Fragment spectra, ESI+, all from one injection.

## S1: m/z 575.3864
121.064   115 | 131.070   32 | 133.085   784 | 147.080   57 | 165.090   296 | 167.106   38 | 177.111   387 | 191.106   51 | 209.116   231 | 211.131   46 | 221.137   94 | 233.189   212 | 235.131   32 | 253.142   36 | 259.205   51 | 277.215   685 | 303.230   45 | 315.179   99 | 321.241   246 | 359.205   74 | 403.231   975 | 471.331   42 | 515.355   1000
Small ions: 133.085 C6H13O3+, 121.064 C8H9O+. No confident formula. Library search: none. RT = 9.4 min

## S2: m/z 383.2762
109.101   36 | 111.043   43 (C6H7O2+) | 119.049   209 (C8H7O+) | 121.064   680 (C8H9O+) | 133.085   375 | 147.080   79 (C10H11O+) | 149.059   177 (C9H9O2+) | 149.096   47 (C10H13O+) | 163.112   38 | 165.090   792 (C10H13O2+) | 177.112   89 | 183.101   93 (C10H15O3+) | 209.116   234 (C12H17O3+ (loss of C10H22O2)) | 227.126   46 (C12H19O4+ (loss of C10H20O)) | 233.151   86 | 233.189   125 (C16H25O+ (loss of C6H14O4)) | 261.148   30 | 271.153   1000 (C14H23O5+ (loss of C8H16)) | 277.215   142 (C18H29O2+ (loss of C4H10O3)) | 327.077   63 | 347.255   30 | 383.279   241 (precursor)
Likely Triton X-45(n=4), CC(C)(C)CC(C)(C)c1ccc(OCCOCCOCCOCCO)cc1 (C22H38O5, [M+H]+). Class: Benzene and substituted derivatives. (p = 0.75). RT = 9.5 min.
Chance of each structure for C22H38O5 [M+H]+: Triton X-45(n=4), CC(C)(C)CC(C)(C)c1ccc(OCCOCCOCCOCCO)cc1 0.75; none of these 0.25

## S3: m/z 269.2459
91.054   136 (C7H7+ (loss of C10H26O2)) | 95.085   373 (C7H11+ (loss of C10H22O2)) | 97.100   180 (C7H13+ (loss of C10H20O2)) | 107.085   153 (C8H11+ (loss of C9H22O2)) | 109.101   984 (C8H13+ (loss of C9H20O2)) | 111.116   276 (C8H15+ (loss of C9H18O2)) | 119.085   108 (C9H11+ (loss of C8H22O2)) | 121.101   317 (C9H13+ (loss of C8H20O2)) | 123.116   1000 (C9H15+ (loss of C8H18O2)) | 127.111   308 (C8H15O+ (loss of C9H18O)) | 135.116   249 (C10H15+ (loss of C7H18O2)) | 137.132   517 (C10H17+ (loss of C7H16O2)) | 147.080   253 | 149.132   439 | 151.147   306 (C11H19+ (loss of C6H14O2)) | 163.147   354 | 165.163   193 (C12H21+ (loss of C5H12O2)) | 177.163   185 | 191.179   507 (C14H23+ (loss of C3H10O2)) | 193.195   114 (C14H25+ (loss of C3H8O2)) | 195.137   224 | 209.153   127 | 213.126   304 | 223.205   193 (C15H27O+ (loss of C2H6O)) | 227.142   209 | 233.225   286 (C17H29+ (loss of 2 H2O)) | 251.198   371 | 269.242   317
Ion C17H33O2+, likely [M+H]+ of C17H32O2; structure open. (p = 0.83). RT = 9.5 min

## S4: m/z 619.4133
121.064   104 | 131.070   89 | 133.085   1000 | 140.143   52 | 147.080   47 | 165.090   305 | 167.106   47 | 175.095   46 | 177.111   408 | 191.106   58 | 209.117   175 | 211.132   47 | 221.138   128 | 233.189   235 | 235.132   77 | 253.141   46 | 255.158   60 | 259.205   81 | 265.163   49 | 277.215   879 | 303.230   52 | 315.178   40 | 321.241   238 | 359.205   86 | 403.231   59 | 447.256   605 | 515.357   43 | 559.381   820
Small ions: 140.143 C9H18N+, 133.085 C6H13O3+, 131.070 C6H11O3+, 121.064 C8H9O+. Candidate ion formulas, none certain: C31H59N2O10+ 0.41. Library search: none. RT = 9.5 min

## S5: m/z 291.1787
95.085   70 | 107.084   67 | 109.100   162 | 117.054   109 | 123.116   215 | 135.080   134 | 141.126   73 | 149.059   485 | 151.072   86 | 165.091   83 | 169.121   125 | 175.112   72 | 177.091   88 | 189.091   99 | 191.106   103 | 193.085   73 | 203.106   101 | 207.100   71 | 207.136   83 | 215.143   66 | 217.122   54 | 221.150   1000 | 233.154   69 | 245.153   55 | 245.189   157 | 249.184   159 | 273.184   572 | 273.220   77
Small ions: 169.121 C10H17O2+, 135.080 C9H11O+, 123.116 C9H15+, 117.054 C5H9O3+, 109.100 C8H13+, 95.085 C7H11+. No confident formula. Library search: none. RT = 9.6 min

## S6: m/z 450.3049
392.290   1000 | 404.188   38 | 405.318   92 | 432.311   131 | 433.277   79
No confident formula. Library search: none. RT = 9.6 min

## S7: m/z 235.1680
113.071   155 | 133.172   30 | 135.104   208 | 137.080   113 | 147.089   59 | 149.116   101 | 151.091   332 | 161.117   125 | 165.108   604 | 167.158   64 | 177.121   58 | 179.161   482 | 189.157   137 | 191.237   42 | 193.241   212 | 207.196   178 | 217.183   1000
Ion formula C15H23O2+; adduct and structure open. This scan alone may not settle the call. Much of the strong signal is not assigned to this ion. RT = 9.7 min

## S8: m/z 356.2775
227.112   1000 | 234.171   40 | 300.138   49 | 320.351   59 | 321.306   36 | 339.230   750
Ion formula C20H38NO4+; adduct and structure open. This scan alone may not settle the call. Much of the strong signal is not assigned to this ion. RT = 9.7 min

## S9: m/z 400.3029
91.052   78 | 95.085   125 (C7H11+) | 109.101   96 (C8H13+) | 119.048   1000 (C8H7O+) | 119.084   83 | 119.160   93 | 121.064   220 (C8H9O+) | 122.067   119 | 123.080   117 (C8H11O+) | 123.116   161 (C9H15+) | 123.946   72 | 135.115   86 (C10H15+) | 149.059   179 (C9H9O2+) | 149.096   104 (C10H13O+) | 165.090   143 (C10H13O2+) | 167.902   71 | 175.110   98 (C12H15O+) | 201.159   83 | 221.149   111 | 233.149   106 | 249.144   120 | 317.196   266 | 318.180   111 | 341.230   115 (C19H33O5+ (loss of C3H9N)) | 354.241   200 | 369.245   97 | 383.328   116
[M+NH4]+ of C22H38O5; best candidate, uncertain: Triton X-45(n=4), CC(C)(C)CC(C)(C)c1ccc(OCCOCCOCCOCCO)cc1. This scan alone may not settle the call. (p = 0.59). RT = 9.8 min.
Chance of each structure for C22H38O5 [M+NH4]+: Triton X-45(n=4), CC(C)(C)CC(C)(C)c1ccc(OCCOCCOCCOCCO)cc1 0.59; CCCCCC(C)(C)c1ccc(OCCOCCOCCOCCO)cc1 0.03; none of these 0.38

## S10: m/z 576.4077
90.062   57 | 121.064   247 (C8H9O+) | 122.068   85 | 133.085   1000 (C6H13O3+) | 134.089   214 | 147.080   113 (C10H11O+) | 148.083   54 | 165.090   339 (C10H13O2+) | 166.094   136 | 177.111   271 (C8H17O4+) | 178.115   122 | 191.107   60 (C12H15O2+) | 209.116   106 (C12H17O3+) | 210.120   93 | 221.137   39 | 233.189   302 (C16H25O+) | 234.192   279 | 259.204   44 (C18H27O+) | 277.215   513 (C18H29O2+) | 278.218   613 | 321.241   38 | 322.245   55 | 447.255   54 (C22H39O9+ (loss of C8H19N)) | 448.261   129 | 560.381   70
Tentatively Anapoe-X-114, CC(C)(C)CC(C)(C)c1ccc(OCCOCCOCCOCCOCCOCCOCCOCCO)cc1 or a related isomer (C30H54O9, [M+NH4]+). (p = 0.52). RT = 9.8 min.
Chance of each structure for C30H54O9 [M+NH4]+: Anapoe-X-114, CC(C)(C)CC(C)(C)c1ccc(OCCOCCOCCOCCOCCOCCOCCOCCO)cc1 0.29; CCCCCCCCc1ccc(OCCOCCOCCOCCOCCOCCOCCOCCO)cc1 0.08; none of these 0.63

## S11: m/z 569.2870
107.049   126 (C7H7O+) | 133.064   86 (C9H9O+) | 135.080   1000 (C9H11O+) | 173.095   107 (C12H13O+) | 285.147   87 (C18H21O3+) | 325.178   70 (C21H25O3+)
Tentatively CC(C)(c1ccc(O)cc1)c1ccc(OCC(O)COc2ccc(C(C)(C)c3ccc(OCC4CO4)cc3)cc2)cc1 or a related isomer (C36H40O6, [M+H]+). (p = 0.51). RT = 9.9 min.
Chance of each structure for C36H40O6 [M+H]+: CC1(C)c2ccc(cc2)OCC(O)COc2ccc(cc2)C(C)(C)c2ccc(cc2)OCC(O)COc2ccc1cc2 0.30; CC(C)(c1ccc(O)cc1)c1ccc(OCC(O)COc2ccc(C(C)(C)c3ccc(OCC4CO4)cc3)cc2)cc1 0.25; none of these 0.45

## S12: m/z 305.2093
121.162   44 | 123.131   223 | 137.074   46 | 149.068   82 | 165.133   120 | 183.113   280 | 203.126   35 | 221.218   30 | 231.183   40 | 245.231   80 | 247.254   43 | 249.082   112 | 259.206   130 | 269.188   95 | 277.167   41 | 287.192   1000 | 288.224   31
Ion formula C19H29O3+; adduct and structure open. Much of the strong signal is not assigned to this ion. RT = 9.9 min

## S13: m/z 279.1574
137.095   38 | 149.023   1000 (C8H5O3+ (loss of C8H18O)) | 261.219   34
Ion C16H23O4+, likely [M+H]+ of C16H22O4; structure open. (p = 0.97). RT = 9.9 min.
Chance of each structure for C16H22O4 [M+H]+: Dibutyl phthalate, CCCCOC(=O)c1ccccc1C(=O)OCCCC 0.30; Diisobutyl phthalate, CC(C)COC(=O)c1ccccc1C(=O)OCC(C)C 0.07; MEHP, CCCCC(CC)COC(=O)c1ccccc1C(=O)O 0.05; none of these 0.58

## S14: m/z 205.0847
95.085   56 | 97.100   51 | 107.048   69 (C7H7O+ (loss of C5H6O2)) | 107.085   84 (C8H11+ (loss of C4H2O3)) | 109.101   103 | 121.065   73 (C8H9O+ (loss of C4H4O2)) | 121.100   184 (C9H13+ (loss of C3O3)) | 123.116   44 | 131.048   54 (C9H7O+ (loss of C3H6O2)) | 135.080   356 (C9H11O+ (loss of C3H2O2)) | 135.116   206 | 147.117   45 | 149.059   333 (C9H9O2+ (loss of C3H4O)) | 149.096   161 (C10H13O+ (loss of C2O2)) | 149.132   333 | 159.079   115 (C11H11O+ (loss of CH2O2)) | 159.116   36 | 161.095   50 (C11H13O+ (loss of CO2)) | 163.111   105 | 163.147   120 | 173.858   36 | 177.054   224 (C10H9O3+ (loss of C2H4)) | 177.090   370 (C11H13O2+ (loss of CO)) | 177.127   249 | 177.162   36 | 187.111   92 | 187.147   67 | 205.085   1000 (precursor)
Best ion formula, uncertain: C12H13O3+. (p = 0.71). RT = 9.9 min

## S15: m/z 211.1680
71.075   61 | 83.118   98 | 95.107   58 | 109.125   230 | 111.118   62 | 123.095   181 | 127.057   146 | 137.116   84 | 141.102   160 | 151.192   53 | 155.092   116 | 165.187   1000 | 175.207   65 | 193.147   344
Ion formula C13H23O2+; adduct and structure open. This scan alone may not settle the call. Much of the strong signal is not assigned to this ion. RT = 10.0 min

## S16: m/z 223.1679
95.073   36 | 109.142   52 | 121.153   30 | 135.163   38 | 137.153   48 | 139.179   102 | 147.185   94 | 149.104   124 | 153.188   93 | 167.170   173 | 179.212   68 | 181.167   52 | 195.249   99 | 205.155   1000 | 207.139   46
Ion formula C14H23O2+; adduct and structure open. This scan alone may not settle the call. RT = 10.0 min

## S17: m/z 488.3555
121.064   471 (C8H9O+) | 133.085   1000 | 147.080   141 (C10H11O+) | 165.090   799 (C10H13O2+) | 177.111   326 | 191.106   45 (C12H15O2+) | 209.116   344 (C12H17O3+) | 221.137   35 | 233.189   426 (C16H25O+) | 259.204   34 | 271.153   122 (C14H23O5+) | 277.215   877 | 315.179   119 (C16H27O6+ (loss of C10H23NO)) | 321.242   95 | 359.205   885 (C18H31O7+ (loss of C8H19N)) | 471.330   194 (C26H47O7+ (loss of NH3))
Likely CC(C)(C)CC(C)(C)c1ccc(OCCOCCOCCOCCOCCOCCO)cc1 (C26H46O7, [M+NH4]+). Class: Benzene and substituted derivatives. (p = 0.73). RT = 10.1 min.
Chance of each structure for C26H46O7 [M+NH4]+: CC(C)(C)CC(C)(C)c1ccc(OCCOCCOCCOCCOCCOCCO)cc1 0.73; none of these 0.27

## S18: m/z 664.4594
121.064   212 (C8H9O+) | 122.067   47 | 131.070   82 (C6H11O3+) | 133.085   1000 (C6H13O3+) | 134.089   203 | 147.080   144 (C10H11O+) | 148.083   52 | 149.096   39 | 165.090   255 (C10H13O2+) | 166.094   86 | 175.096   47 (C8H15O4+) | 177.111   235 (C8H17O4+) | 178.115   77 | 191.106   49 (C12H15O2+) | 192.109   32 | 209.116   91 (C12H17O3+) | 210.120   49 | 233.189   356 (C16H25O+) | 234.192   300 | 259.205   49 (C18H27O+) | 260.208   48 | 277.215   573 (C18H29O2+) | 278.218   601 | 321.241   41 (C20H33O3+) | 322.244   52 | 563.368   53
Tentatively Oxtoxynol-10, CC(C)(C)CC(C)(C)c1ccc(OCCOCCOCCOCCOCCOCCOCCOCCOCCOCCO)cc1 or a related isomer (C34H62O11, [M+NH4]+). (p = 0.51). RT = 10.1 min.
Chance of each structure for C34H62O11 [M+NH4]+: Oxtoxynol-10, CC(C)(C)CC(C)(C)c1ccc(OCCOCCOCCOCCOCCOCCOCCOCCOCCOCCO)cc1 0.36; CCCCCCCCc1ccc(OCCOCCOCCOCCOCCOCCOCCOCCOCCOCCO)cc1 0.08; CCCCCC(C)(C)c1ccc(OCCOCCOCCOCCOCCOCCOCCOCCOCCOCCO)cc1 0.05; none of these 0.51

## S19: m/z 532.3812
121.064   303 (C8H9O+) | 122.068   106 | 133.085   1000 | 134.089   259 | 147.080   112 (C10H11O+) | 148.083   55 | 149.096   33 | 165.090   427 (C10H13O2+) | 166.094   227 | 177.111   268 | 178.115   101 | 191.106   37 | 209.116   213 (C12H17O3+) | 210.120   140 | 221.137   39 | 233.189   257 (C16H25O+) | 234.192   342 | 260.207   45 | 277.215   444 (C18H29O2+) | 278.218   718 | 315.179   37 | 316.183   47 | 321.242   41 | 322.245   110 | 360.209   45 | 403.231   123 (C20H35O8+ (loss of C8H19N)) | 404.234   314 | 516.359   155
Tentatively CC(C)(C)CC(C)(C)c1ccc(OCCOCCOCCOCCOCCOCCOCCO)cc1 or a related isomer (C28H50O8, [M+NH4]+). (p = 0.52). RT = 10.1 min.
Chance of each structure for C28H50O8 [M+NH4]+: CC(C)(C)CC(C)(C)c1ccc(OCCOCCOCCOCCOCCOCCOCCO)cc1 0.42; CCCCCC(C)(C)c1ccc(OCCOCCOCCOCCOCCOCCOCCO)cc1 0.03; none of these 0.55

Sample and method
Species: Homo sapiens
Acquired on: LTQ Orbitrap Velos
Time: 12 h
Method: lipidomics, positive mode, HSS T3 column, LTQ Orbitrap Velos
Extract: MPLEx chloroform phase (lipids)
Treatment: mock infection
Material: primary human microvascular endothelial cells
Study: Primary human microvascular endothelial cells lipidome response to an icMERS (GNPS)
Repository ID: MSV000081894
